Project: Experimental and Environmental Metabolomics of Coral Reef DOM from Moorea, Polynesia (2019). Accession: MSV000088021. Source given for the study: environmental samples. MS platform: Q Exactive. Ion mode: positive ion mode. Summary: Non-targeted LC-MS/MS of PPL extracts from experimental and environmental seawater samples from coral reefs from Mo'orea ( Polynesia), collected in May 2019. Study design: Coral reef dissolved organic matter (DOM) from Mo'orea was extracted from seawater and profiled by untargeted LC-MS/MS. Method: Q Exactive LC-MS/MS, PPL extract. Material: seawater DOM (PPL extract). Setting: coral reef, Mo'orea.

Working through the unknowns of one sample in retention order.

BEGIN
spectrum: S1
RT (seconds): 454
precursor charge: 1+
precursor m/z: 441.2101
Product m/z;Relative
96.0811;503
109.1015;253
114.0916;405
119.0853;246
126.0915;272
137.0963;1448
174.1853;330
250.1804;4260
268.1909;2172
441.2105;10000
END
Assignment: Composition C20H34NaO9+; not identified further. This ion alone may not settle the call.

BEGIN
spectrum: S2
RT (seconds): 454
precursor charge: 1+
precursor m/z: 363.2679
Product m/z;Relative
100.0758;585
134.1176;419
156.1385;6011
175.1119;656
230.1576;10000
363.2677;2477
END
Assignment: By mass alone: 156.1385 C9H18NO+, 100.0758 C5H10NO+. Candidate ion formulas, none certain: C18H39N2O3S+ 0.09. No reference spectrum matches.

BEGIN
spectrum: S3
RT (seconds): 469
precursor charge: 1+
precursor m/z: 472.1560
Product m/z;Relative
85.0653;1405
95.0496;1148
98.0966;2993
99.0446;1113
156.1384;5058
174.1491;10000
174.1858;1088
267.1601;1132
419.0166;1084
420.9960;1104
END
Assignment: By mass alone: 174.1491 C9H20NO2+, 156.1384 C9H18NO+, 98.0966 C6H12N+. Candidate ion formulas, none certain: C19H26N3O11+ 0.42. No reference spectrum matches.

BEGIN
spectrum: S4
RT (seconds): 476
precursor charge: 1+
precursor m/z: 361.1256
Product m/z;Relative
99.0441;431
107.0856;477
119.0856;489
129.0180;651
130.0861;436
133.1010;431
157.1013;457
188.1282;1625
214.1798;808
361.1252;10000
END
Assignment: Assigned ions: 157.1013 C12H13+, 129.0180 C5H5O4+, 119.0856 C9H11+, 107.0856 C8H11+. Ion formula probably C17H22NaO7+.

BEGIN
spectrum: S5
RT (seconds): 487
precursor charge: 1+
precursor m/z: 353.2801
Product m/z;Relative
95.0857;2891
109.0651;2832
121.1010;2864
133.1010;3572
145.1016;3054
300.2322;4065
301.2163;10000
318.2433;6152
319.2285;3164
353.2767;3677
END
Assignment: Losses from the precursor: H2O + NH3 to 318.2433. Candidate ion formulas, none certain: C20H37N2O3+ 0.87. If right, neutral C20H36N2O3, [M+H]+. If C20H37N2O3+: assigned ions: 318.2433 C20H32NO2+, 300.2322 C20H30NO+, 145.1016 C11H13+, 133.1010 C10H13+, 121.1010 C9H13+, 95.0857 C7H11+. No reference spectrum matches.

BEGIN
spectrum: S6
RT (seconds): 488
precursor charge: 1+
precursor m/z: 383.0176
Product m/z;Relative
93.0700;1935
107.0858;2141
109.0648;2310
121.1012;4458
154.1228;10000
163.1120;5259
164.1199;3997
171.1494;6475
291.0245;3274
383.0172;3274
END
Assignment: By mass alone: 171.1494 C9H19N2O+, 163.1120 C11H15O+, 154.1228 C9H16NO+. Formula: undetermined. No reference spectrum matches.

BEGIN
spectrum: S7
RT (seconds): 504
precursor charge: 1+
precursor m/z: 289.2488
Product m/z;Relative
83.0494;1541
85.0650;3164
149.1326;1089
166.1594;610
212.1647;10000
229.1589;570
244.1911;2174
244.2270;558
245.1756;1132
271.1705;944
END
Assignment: Losses from the precursor: C2H7N to 244.1911. Peaks explained: 244.1911 C13H26NO3+, 212.1647 C12H22NO2+, 85.0650 C5H9O+, 83.0494 C5H7O+. Ion formula probably C15H33N2O3+.

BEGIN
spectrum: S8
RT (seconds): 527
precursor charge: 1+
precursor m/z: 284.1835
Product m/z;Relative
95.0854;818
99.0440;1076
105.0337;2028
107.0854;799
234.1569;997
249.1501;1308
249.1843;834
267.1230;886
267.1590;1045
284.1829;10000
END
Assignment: Ion formula probably C13H27NNaO4+. This ion alone may not settle the call.

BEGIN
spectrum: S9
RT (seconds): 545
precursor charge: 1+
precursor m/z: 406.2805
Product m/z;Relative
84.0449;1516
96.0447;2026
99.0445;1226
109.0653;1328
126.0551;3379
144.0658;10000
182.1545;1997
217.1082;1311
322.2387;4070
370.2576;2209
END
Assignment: C20H40NO7+; most likely C20H39NO7 as [M+H]+. No structure assigned. A better scan would help confirm this.
Structure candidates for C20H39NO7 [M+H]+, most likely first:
  CCCCCCCCCCCC(O)CC(=O)NC(C=O)C(O)C(O)C(O)CO, p=0.08
  CCCCCCCCCCCC(O)CC(=O)NC1C(O)OC(CO)C(O)C1O (in silico), p=0.07
  CCCCCCCCCCCCC(O)C(=O)NC(C=O)C(O)C(O)C(O)CO, p=0.03
  CCCCCCCCCCCCC(O)C(=O)NC1C(O)OC(CO)C(O)C1O (in silico), p=0.03
  not listed, p=0.79

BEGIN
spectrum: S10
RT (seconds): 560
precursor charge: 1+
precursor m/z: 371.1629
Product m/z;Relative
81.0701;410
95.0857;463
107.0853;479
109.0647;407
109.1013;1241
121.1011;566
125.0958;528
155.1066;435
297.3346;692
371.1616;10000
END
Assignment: By mass alone: 125.0958 C8H13O+, 121.1011 C9H13+, 109.1013 C8H13+. Formula: undetermined. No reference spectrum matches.

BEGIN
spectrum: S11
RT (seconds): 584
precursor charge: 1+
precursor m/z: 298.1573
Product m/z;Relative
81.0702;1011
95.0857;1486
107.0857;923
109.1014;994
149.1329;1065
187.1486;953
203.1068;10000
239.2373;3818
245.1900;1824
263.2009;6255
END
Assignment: By mass alone: 149.1329 C11H17+, 95.0857 C7H11+, 81.0702 C6H9+. Formula: undetermined. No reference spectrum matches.

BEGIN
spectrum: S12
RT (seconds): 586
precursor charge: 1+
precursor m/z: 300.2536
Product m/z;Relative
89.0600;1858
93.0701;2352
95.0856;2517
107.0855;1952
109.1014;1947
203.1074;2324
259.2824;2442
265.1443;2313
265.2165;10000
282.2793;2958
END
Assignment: Losses from the precursor: H2O + NH3 to 265.2165. Fragment formulas: 265.2165 C17H29O2+, 109.1014 C8H13+, 107.0855 C8H11+, 95.0856 C7H11+, 93.0701 C7H9+. C17H34NO3+; most likely C17H30O3 as [M+NH4]+. No structure assigned.

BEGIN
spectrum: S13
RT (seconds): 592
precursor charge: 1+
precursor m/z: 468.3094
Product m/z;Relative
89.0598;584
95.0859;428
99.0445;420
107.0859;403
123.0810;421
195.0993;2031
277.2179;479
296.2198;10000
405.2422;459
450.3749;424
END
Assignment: Ion formula probably C22H47NO7P+. A better scan would help confirm this.

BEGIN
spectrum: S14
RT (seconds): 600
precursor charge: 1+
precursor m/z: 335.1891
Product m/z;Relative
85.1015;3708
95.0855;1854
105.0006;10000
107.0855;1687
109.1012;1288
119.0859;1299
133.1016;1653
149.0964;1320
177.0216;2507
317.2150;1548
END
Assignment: By mass alone: 107.0855 C8H11+, 95.0855 C7H11+, 85.1015 C6H13+. Candidate ion formulas, none certain: C16H31O5S+ 0.13. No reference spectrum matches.

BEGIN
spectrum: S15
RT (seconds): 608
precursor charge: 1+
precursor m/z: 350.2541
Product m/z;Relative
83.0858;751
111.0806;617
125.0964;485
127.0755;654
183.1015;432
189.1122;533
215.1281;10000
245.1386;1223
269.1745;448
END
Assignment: Fragment formulas: 189.1122 C9H17O4+, 127.0755 C7H11O2+, 111.0806 C7H11O+, 83.0858 C6H11+. Ion formula probably C17H36NO6+. Much of the strong signal is not assigned to this ion.
